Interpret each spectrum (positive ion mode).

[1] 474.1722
Major, > 10 %	327.118 / 345.129 [C15H17N6O4+] / 188.069 [C11H10NO2+] / 328.120 / 205.095 / 284.112 / 346.131 / 251.088 / 189.071 / 259.118 / 146.060 [C9H8NO+] / 132.049 / 159.088 [C5H11N4O2+]
Minor, ≤ 10 %	347.133 / 474.173 [C20H24N7O7+ (precursor)] / 302.118 / 299.130 / 137.046 [C5H5N4O+] / 304.126 / 458.179 / 114.068 / 180.068 / 272.080 [C17H10N3O+] / 346.091 / 201.126 / 194.067 [C7H8N5O2+] / 178.091 / 201.092 / 329.125 / 260.118 / 247.113 [C7H15N6O4+] / 357.169 / 243.094 [C5H15N4O7+] / 208.079 / 227.092 / 276.080
Assignment: C20H24N7O7+; most likely C20H23N7O7 as [M+H]+. No structure assigned. Likely class: Carboxylic acids and derivatives. A better scan would help confirm this. Eluted at 1.0 min.
Possible structures for C20H23N7O7 [M+H]+ (probability): Folinic acid, Nc1nc(=O)c2c([nH]1)NCC(CNc1ccc(C(=O)NC(CCC(=O)O)C(=O)O)cc1)N2C=O (45%); CN1C(=O)c2nc(N)nc(=O)n2CC1CNc1ccc(C(=O)NC(CCC(=O)O)C(=O)O)cc1 (19%); 10-Formyltetrahydrofolate, Nc1nc2c(c(=O)[nH]1)NC(CN(C=O)c1ccc(C(=O)NC(CCC(=O)O)C(=O)O)cc1)CN2 (7%); Nc1nc(O)c2c(n1)NC(CNc1ccc(C(=O)NC(CCC(=O)O)C(=O)O)cc1)CN2C=O (6%); other (23%)

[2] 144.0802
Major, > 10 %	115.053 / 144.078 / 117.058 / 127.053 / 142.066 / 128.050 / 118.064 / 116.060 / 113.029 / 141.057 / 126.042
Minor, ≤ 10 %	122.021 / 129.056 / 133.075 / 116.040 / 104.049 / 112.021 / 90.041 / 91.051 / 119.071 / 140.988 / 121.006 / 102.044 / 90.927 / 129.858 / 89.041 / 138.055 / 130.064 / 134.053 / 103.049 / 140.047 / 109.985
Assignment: Losses from the precursor: NH3 to 127.053. Small ions: 130.064 C9H8N+, 127.053 C10H7+, 115.053 C9H7+, 104.049 C7H6N+. Eluted at 1.3 min.

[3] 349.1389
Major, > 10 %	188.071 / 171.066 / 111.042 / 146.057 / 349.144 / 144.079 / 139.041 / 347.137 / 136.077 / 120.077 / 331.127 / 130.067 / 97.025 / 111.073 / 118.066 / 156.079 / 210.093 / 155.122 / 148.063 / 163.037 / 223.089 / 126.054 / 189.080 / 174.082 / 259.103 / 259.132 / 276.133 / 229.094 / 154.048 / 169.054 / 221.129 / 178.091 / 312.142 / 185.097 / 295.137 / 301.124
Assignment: The ion is C17H21N2O6+. Another ion of the same compound would help confirm this. Eluted at 0.8 min.

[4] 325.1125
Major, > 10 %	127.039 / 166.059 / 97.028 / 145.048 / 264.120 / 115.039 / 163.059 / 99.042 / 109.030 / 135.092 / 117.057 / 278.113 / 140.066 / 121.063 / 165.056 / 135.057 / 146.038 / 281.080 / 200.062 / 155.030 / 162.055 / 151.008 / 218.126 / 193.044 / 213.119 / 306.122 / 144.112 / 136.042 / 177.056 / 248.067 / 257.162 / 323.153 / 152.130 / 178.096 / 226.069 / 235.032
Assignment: Small ions: 127.039 C6H7O3+, 115.039 C5H7O3+. Eluted at 0.8 min.

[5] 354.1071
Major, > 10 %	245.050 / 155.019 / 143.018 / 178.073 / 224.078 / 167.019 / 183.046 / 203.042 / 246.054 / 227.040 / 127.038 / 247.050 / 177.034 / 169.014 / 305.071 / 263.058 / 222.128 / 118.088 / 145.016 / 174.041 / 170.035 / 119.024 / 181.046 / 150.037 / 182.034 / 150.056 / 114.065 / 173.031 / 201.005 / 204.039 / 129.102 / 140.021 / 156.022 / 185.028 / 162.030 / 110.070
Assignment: Candidate ion formulas, none certain: C16H18F2N3O2S+ (score 0.86, explains 83%); C10H20N5O7S+ (score 0.08, explains 88%). If right, neutral C16H17F2N3O2S, [M+H]+. Under C16H18F2N3O2S+: main product ions: 222.128 C13H17FNO+, 204.039 C7H8F2N3S+, 203.042 C11H5F2N2+, 183.046 C9H11O2S+, 181.046 C10H7F2O+, 129.102 C6H13N2O+, 127.038 C4H9F2S+, 114.065 C4H8N3O+. Eluted at 0.7 min.

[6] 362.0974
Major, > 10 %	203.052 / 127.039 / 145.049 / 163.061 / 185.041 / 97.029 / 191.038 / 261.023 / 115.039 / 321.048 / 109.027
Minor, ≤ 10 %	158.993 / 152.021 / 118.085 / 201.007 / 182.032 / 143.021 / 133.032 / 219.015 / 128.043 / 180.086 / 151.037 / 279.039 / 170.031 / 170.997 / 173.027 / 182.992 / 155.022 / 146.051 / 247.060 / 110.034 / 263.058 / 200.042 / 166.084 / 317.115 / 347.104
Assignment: Small ions: 127.039 C6H7O3+, 118.085 C5H12NO2+, 115.039 C5H7O3+, 97.029 C5H5O2+. Eluted at 0.7 min.

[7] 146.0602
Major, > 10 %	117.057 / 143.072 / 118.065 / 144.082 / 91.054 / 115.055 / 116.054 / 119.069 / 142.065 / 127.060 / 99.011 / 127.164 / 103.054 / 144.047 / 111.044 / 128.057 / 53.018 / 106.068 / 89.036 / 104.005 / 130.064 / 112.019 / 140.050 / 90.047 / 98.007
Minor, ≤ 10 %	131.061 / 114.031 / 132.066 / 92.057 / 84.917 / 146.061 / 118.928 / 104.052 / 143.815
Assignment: The ion is C9H8NO+. Possibly formed in the source. Eluted at 0.9 min.

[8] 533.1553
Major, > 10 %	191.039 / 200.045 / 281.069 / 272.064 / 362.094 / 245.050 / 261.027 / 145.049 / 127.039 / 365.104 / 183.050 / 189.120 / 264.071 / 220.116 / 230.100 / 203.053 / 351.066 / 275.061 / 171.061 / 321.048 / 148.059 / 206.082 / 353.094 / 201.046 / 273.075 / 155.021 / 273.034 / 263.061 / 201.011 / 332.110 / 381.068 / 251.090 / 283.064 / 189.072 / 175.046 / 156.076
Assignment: Losses from the precursor: C6H12O6 to 353.094. Small ions: 156.076 C6H10N3O2+, 127.039 C6H7O3+. Eluted at 0.8 min.

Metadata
Organism listed for the study: Mus musculus
MS platform: maXis
Preparation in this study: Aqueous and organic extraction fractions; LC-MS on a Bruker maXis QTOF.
Extract: aqueous
Material: chow diet
Dataset: Mouse dataset
Keywords: Mouse
